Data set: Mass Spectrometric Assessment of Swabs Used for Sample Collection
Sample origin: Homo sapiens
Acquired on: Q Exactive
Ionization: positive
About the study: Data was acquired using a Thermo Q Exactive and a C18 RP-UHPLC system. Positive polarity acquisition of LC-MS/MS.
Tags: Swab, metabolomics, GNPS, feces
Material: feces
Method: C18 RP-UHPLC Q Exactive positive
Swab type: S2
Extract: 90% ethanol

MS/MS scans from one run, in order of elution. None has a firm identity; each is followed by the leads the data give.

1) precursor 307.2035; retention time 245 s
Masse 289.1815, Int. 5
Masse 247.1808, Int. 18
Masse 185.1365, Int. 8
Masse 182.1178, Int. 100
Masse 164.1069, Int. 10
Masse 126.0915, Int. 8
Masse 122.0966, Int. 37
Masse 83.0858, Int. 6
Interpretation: Tentative composition C17H27N2O3+.
Assigned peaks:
  83.0858 = C6H11+
  122.0966 = C8H12N+
  126.0915 = C7H12NO+
  164.1069 = C10H14NO+
  182.1178 = C10H16NO2+
  247.1808 = C15H23N2O+ (loss of C2H4O2)

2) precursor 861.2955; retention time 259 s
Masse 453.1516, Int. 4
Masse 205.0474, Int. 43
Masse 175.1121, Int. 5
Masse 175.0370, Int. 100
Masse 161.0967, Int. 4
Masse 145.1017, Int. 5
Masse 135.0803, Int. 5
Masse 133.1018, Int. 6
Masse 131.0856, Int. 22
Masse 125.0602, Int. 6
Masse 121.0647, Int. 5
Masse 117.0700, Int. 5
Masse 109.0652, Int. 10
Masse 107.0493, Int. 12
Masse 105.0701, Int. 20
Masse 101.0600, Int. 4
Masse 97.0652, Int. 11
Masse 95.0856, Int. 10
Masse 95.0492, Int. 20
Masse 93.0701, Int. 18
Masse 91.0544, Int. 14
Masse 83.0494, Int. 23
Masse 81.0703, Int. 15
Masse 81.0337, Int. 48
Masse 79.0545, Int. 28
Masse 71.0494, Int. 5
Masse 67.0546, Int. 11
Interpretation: Fragments with one fitting formula: 133.1018 C10H13+, 131.0856 C10H11+, 125.0602 C7H9O2+, 109.0652 C7H9O+, 107.0493 C7H7O+, 105.0701 C8H9+, 97.0652 C6H9O+, 95.0856 C7H11+, 95.0492 C6H7O+, 93.0701 C7H9+, 91.0544 C7H7+, 83.0494 C5H7O+, 81.0703 C6H9+, 81.0337 C5H5O+, 79.0545 C6H7+, 67.0546 C5H7+.

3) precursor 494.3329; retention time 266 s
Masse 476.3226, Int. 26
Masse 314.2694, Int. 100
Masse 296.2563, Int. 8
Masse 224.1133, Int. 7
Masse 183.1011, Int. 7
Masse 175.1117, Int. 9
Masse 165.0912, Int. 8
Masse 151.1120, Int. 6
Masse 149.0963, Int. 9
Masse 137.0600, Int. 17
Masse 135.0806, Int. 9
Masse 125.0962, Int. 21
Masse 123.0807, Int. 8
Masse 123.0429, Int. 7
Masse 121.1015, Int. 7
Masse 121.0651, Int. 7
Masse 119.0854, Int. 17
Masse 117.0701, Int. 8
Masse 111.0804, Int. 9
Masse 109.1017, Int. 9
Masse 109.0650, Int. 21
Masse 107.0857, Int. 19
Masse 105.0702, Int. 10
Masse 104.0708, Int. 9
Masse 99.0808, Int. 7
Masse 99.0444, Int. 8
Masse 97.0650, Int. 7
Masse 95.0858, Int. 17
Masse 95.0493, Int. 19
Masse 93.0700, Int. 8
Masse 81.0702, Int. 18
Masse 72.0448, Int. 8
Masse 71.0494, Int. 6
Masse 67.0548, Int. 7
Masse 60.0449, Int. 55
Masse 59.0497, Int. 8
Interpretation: Precursor loses H2O to 476.3226, C6H12O6 to 314.2694. Formula candidates: C24H48NO9+ 0.83; C25H52NO4S2+ 0.11. If C24H48NO9+: assigned ions: 476.3226 C24H46NO8+, 314.2694 C18H36NO3+, 224.1133 C8H18NO6+, 183.1011 C10H15O3+, 175.1117 C12H15O+, 165.0912 C10H13O2+, 151.1120 C10H15O+, 149.0963 C10H13O+, 137.0600 C8H9O2+, 135.0806 C9H11O+, 125.0962 C8H13O+, 123.0807 C8H11O+, 121.1015 C9H13+, 121.0651 C8H9O+, 119.0854 C9H11+, 117.0701 C9H9+, 111.0804 C7H11O+, 109.1017 C8H13+, 109.0650 C7H9O+, 107.0857 C8H11+, 105.0702 C8H9+, 104.0708 C4H10NO2+, 99.0808 C6H11O+, 99.0444 C5H7O2+, 97.0650 C6H9O+, 95.0858 C7H11+, 95.0493 C6H7O+, 93.0700 C7H9+, 81.0702 C6H9+, 72.0448 C3H6NO+, 71.0494 C4H7O+, 67.0548 C5H7+, 60.0449 C2H6NO+, 59.0497 C3H7O+.

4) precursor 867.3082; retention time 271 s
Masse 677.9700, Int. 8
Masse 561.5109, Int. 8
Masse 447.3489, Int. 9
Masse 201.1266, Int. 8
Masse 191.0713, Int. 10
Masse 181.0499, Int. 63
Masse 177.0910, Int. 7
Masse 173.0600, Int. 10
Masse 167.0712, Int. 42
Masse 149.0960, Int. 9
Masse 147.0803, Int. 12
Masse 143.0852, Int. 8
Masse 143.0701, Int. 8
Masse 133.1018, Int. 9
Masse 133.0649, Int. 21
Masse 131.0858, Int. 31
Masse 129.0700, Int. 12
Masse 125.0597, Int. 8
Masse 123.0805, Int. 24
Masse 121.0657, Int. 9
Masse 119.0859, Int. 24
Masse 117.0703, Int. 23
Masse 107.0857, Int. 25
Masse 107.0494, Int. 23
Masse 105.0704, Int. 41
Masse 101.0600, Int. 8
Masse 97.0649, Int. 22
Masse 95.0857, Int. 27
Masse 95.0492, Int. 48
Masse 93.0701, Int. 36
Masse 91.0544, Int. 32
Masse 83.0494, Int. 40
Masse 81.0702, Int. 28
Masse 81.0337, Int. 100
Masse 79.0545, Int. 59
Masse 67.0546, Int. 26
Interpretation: Fragments with one fitting formula: 167.0712 C9H11O3+, 143.0852 C11H11+, 133.1018 C10H13+, 131.0858 C10H11+, 129.0700 C10H9+, 125.0597 C7H9O2+, 123.0805 C8H11O+, 119.0859 C9H11+, 117.0703 C9H9+, 107.0857 C8H11+, 107.0494 C7H7O+, 105.0704 C8H9+, 101.0600 C5H9O2+, 97.0649 C6H9O+, 95.0857 C7H11+, 95.0492 C6H7O+, 93.0701 C7H9+, 91.0544 C7H7+, 83.0494 C5H7O+, 81.0702 C6H9+, 81.0337 C5H5O+, 79.0545 C6H7+, 67.0546 C5H7+. Possible markers: 91.0544 (benzyl or tropylium).

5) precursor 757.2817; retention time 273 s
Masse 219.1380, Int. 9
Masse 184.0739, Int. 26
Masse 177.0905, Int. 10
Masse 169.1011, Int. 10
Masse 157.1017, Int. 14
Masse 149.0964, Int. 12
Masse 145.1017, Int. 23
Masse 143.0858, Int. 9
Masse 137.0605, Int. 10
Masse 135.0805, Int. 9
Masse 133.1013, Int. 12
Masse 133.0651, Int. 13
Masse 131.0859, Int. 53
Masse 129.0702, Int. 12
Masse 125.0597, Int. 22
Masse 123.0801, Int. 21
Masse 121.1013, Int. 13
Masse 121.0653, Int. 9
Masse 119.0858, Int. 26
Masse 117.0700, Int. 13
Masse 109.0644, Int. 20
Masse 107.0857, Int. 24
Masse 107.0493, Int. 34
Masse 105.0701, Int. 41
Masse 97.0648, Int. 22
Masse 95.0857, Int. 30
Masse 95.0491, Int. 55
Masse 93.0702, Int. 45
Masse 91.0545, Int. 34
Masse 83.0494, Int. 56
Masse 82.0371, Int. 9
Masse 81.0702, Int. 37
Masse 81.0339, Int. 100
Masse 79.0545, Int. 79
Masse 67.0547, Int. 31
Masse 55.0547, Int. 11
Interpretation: Fragments with one fitting formula: 169.1011 C13H13+, 157.1017 C12H13+, 149.0964 C10H13O+, 145.1017 C11H13+, 143.0858 C11H11+, 137.0605 C8H9O2+, 135.0805 C9H11O+, 133.1013 C10H13+, 131.0859 C10H11+, 129.0702 C10H9+, 125.0597 C7H9O2+, 121.1013 C9H13+, 121.0653 C8H9O+, 119.0858 C9H11+, 117.0700 C9H9+, 107.0857 C8H11+, 107.0493 C7H7O+, 105.0701 C8H9+, 97.0648 C6H9O+, 95.0857 C7H11+, 95.0491 C6H7O+, 93.0702 C7H9+, 91.0545 C7H7+, 83.0494 C5H7O+, 81.0702 C6H9+, 81.0339 C5H5O+, 79.0545 C6H7+, 67.0547 C5H7+, 55.0547 C4H7+. Possible markers: 91.0545 (benzyl or tropylium). Formula candidates: C37H45N2O15+ 0.16.

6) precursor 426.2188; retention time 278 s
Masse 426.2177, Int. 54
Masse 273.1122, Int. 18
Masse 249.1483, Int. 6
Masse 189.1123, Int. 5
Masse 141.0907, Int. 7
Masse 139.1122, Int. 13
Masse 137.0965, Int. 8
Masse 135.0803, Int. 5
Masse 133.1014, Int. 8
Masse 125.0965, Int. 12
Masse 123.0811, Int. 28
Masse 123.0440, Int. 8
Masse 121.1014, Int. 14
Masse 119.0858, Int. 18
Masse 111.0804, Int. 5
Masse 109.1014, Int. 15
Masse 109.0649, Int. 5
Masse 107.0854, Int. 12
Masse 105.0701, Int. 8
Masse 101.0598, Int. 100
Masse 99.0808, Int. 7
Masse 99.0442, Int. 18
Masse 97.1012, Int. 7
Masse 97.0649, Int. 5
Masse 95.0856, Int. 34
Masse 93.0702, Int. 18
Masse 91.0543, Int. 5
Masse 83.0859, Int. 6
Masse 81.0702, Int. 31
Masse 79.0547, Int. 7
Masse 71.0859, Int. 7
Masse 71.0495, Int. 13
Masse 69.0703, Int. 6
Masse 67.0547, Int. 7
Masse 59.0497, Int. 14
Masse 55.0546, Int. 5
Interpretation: Fragments with one fitting formula: 139.1122 C9H15O+, 137.0965 C9H13O+, 133.1014 C10H13+, 125.0965 C8H13O+, 123.0811 C8H11O+, 121.1014 C9H13+, 119.0858 C9H11+, 109.1014 C8H13+, 109.0649 C7H9O+, 107.0854 C8H11+, 105.0701 C8H9+, 101.0598 C5H9O2+, 99.0808 C6H11O+, 99.0442 C5H7O2+, 97.1012 C7H13+, 97.0649 C6H9O+, 95.0856 C7H11+, 93.0702 C7H9+, 91.0543 C7H7+, 83.0859 C6H11+, 81.0702 C6H9+, 79.0547 C6H7+, 71.0859 C5H11+, 71.0495 C4H7O+, 69.0703 C5H9+, 67.0547 C5H7+, 59.0497 C3H7O+, 55.0546 C4H7+.

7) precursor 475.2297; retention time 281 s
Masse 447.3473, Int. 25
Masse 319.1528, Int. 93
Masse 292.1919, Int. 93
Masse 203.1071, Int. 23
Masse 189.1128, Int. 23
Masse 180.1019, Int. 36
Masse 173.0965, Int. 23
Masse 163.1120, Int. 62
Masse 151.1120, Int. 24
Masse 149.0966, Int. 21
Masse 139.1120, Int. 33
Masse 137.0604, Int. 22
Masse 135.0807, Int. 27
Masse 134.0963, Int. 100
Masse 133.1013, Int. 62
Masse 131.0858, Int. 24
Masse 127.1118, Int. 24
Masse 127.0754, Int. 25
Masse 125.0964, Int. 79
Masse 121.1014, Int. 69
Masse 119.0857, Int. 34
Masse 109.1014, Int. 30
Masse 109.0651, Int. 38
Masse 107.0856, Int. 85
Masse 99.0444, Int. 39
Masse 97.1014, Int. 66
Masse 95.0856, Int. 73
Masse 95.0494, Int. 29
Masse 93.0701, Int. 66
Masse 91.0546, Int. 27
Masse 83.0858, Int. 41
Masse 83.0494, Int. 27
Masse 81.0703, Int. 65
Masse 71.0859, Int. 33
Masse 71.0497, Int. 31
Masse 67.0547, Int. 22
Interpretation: Fragments with one fitting formula: 163.1120 C11H15O+, 151.1120 C10H15O+, 149.0966 C10H13O+, 139.1120 C9H15O+, 137.0604 C8H9O2+, 135.0807 C9H11O+, 134.0963 C9H12N+, 133.1013 C10H13+, 131.0858 C10H11+, 127.1118 C8H15O+, 127.0754 C7H11O2+, 125.0964 C8H13O+, 121.1014 C9H13+, 119.0857 C9H11+, 109.1014 C8H13+, 109.0651 C7H9O+, 107.0856 C8H11+, 99.0444 C5H7O2+, 97.1014 C7H13+, 95.0856 C7H11+, 95.0494 C6H7O+, 93.0701 C7H9+, 91.0546 C7H7+, 83.0858 C6H11+, 83.0494 C5H7O+, 81.0703 C6H9+, 71.0859 C5H11+, 71.0497 C4H7O+, 67.0547 C5H7+. Possible markers: 91.0546 (benzyl or tropylium). Formula candidates: C22H39N2O5S2+ 0.11.

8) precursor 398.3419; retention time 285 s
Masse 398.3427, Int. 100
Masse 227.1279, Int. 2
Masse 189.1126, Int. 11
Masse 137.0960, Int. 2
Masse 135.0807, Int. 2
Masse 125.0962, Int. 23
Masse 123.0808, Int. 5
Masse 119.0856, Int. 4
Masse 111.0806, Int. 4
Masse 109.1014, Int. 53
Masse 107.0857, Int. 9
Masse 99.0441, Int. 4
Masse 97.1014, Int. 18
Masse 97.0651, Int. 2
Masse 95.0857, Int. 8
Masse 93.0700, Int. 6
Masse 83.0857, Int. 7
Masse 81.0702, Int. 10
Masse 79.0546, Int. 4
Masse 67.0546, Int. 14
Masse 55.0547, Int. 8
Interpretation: Tentative composition C27H44NO+.
Assigned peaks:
  55.0547 = C4H7+
  67.0546 = C5H7+
  79.0546 = C6H7+
  81.0702 = C6H9+
  83.0857 = C6H11+
  93.0700 = C7H9+
  95.0857 = C7H11+
  97.0651 = C6H9O+
  97.1014 = C7H13+
  107.0857 = C8H11+
  109.1014 = C8H13+
  111.0806 = C7H11O+
  119.0856 = C9H11+
  123.0808 = C8H11O+
  125.0962 = C8H13O+
  135.0807 = C9H11O+
  137.0960 = C9H13O+
  398.3427 = C27H44NO+ (precursor)
